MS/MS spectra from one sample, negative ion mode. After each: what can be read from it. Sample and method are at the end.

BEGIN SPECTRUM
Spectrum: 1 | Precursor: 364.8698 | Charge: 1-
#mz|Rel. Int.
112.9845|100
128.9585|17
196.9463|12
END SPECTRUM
Reads as inorganic or metal-containing ion. A better scan would help confirm this. Elutes at 1.2 min. Energy setting: 40.

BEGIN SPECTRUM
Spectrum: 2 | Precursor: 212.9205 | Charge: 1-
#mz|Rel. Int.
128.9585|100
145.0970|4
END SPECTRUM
Reads as inorganic or metal-containing ion. A better scan would help confirm this. Elutes at 1.2 min. Energy setting: 40.

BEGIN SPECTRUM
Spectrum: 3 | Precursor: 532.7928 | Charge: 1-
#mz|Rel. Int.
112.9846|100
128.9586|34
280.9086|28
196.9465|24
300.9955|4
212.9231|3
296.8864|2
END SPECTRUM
Reads as inorganic or metal-containing ion. Elutes at 1.2 min. Energy setting: 40.

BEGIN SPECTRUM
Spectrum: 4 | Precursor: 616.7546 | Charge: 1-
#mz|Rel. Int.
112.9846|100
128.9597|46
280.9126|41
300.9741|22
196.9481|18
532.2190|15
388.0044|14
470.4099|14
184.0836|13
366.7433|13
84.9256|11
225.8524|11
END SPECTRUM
Reads as inorganic or metal-containing ion. Elutes at 1.2 min. Energy setting: 40.

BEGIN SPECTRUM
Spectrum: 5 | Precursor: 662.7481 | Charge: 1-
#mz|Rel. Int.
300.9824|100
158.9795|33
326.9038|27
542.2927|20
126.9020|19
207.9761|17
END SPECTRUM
Reads as inorganic or metal-containing ion. Elutes at 1.2 min. Energy setting: 40.

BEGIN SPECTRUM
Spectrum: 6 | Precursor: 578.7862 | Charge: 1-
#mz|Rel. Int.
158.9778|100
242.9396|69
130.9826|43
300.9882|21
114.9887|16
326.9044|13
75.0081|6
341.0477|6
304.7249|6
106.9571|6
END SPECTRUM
Reads as inorganic or metal-containing ion. Elutes at 1.2 min. Energy setting: 40.

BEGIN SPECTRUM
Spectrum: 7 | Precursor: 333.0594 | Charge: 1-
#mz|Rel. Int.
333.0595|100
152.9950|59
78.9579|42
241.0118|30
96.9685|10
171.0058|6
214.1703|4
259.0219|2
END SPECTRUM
Precursor loses C6H10O5 to 171.0058, C6H12O6 to 152.9950. Elutes at 1.2 min. Energy setting: 40.

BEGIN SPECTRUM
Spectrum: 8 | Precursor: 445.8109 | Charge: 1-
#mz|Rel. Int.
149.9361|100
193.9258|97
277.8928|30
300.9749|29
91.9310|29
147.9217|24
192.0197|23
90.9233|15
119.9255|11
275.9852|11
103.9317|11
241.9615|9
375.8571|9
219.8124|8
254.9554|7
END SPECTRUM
Reads as inorganic or metal-containing ion. Elutes at 1.2 min. Energy setting: 40.

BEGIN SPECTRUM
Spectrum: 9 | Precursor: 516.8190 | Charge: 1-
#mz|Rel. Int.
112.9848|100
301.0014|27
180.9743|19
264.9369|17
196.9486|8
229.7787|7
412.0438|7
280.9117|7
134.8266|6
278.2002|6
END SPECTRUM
Reads as inorganic or metal-containing ion. Elutes at 1.2 min. Energy setting: 40.

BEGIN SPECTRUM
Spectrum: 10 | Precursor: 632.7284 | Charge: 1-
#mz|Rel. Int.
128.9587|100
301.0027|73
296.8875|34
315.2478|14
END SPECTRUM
Reads as inorganic or metal-containing ion. A better scan would help confirm this. Elutes at 1.2 min. Energy setting: 40.

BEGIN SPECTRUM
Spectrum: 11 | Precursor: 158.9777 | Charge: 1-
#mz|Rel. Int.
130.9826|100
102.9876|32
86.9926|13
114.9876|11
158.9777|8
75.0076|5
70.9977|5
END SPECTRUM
Precursor loses CO to 130.9826, CO2 to 114.9876. Elutes at 1.2 min. Energy setting: 40.

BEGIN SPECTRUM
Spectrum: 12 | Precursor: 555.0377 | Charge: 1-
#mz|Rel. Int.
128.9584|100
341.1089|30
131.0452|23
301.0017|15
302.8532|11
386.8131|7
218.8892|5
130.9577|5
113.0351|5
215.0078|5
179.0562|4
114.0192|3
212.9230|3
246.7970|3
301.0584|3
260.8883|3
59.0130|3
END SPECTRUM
Reads as inorganic or metal-containing ion. A better scan would help confirm this. Elutes at 1.3 min. Energy setting: 40.

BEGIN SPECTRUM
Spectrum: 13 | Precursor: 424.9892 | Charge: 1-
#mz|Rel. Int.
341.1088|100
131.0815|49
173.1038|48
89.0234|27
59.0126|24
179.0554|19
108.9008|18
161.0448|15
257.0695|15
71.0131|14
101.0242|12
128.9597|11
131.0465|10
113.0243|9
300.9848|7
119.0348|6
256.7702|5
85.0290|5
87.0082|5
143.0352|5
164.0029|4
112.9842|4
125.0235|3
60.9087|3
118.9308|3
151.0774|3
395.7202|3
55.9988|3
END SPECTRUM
No annotation. The spectrum may be mixed. Elutes at 1.3 min. Energy setting: 40.

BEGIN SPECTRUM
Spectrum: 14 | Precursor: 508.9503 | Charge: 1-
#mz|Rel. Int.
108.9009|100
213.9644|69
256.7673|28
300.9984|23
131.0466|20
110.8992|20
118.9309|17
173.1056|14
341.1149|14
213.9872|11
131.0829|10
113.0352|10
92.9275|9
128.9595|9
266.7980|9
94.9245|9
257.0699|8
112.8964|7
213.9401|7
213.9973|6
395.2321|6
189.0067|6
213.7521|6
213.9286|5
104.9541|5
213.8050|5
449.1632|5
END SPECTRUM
Reads as inorganic or metal-containing ion. The spectrum may be mixed. Elutes at 1.3 min. Energy setting: 40.

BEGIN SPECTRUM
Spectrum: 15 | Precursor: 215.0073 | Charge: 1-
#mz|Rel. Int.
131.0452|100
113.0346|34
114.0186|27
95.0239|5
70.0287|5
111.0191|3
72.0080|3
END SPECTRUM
No annotation. Elutes at 1.3 min. Energy setting: 40.

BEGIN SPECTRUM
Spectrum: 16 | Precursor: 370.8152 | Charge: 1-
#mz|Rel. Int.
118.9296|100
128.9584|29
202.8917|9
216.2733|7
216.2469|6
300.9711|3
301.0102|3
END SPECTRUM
Reads as inorganic or metal-containing ion. Elutes at 1.3 min. Energy setting: 40.

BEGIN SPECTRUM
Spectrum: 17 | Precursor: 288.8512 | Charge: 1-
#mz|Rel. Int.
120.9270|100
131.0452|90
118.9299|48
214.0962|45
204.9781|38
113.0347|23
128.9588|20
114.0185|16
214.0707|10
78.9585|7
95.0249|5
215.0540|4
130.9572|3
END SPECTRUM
Not annotated. Elutes at 1.3 min. Energy setting: 40.

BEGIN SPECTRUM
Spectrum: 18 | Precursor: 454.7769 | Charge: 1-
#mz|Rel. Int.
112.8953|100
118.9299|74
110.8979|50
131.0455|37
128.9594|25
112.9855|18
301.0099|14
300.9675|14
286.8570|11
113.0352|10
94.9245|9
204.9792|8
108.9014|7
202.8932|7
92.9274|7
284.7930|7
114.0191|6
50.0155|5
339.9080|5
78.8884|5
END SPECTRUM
Reads as inorganic or metal-containing ion. Elutes at 1.3 min. Energy setting: 40.

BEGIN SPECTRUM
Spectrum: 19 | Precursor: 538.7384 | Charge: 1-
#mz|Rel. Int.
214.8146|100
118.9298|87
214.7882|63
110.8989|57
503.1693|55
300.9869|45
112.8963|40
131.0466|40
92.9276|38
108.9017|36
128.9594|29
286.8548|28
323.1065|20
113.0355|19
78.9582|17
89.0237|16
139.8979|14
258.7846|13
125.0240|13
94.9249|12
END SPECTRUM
Reads as inorganic or metal-containing ion. Elutes at 1.3 min. Energy setting: 40.

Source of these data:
Species: Triticum aestivum
Instrument: Thermo Q Exactive HF-X Orbitrap
Extract: 80% methanol
Method: negative polarity, C18
Material: grain
Strain: Zhengmai 7698
Sample: chromatography: Reversed phase; Thermo Hypersil GOLD C18 (100 x 2.1mm, 1.9um); cultivar: ZM7698
Title: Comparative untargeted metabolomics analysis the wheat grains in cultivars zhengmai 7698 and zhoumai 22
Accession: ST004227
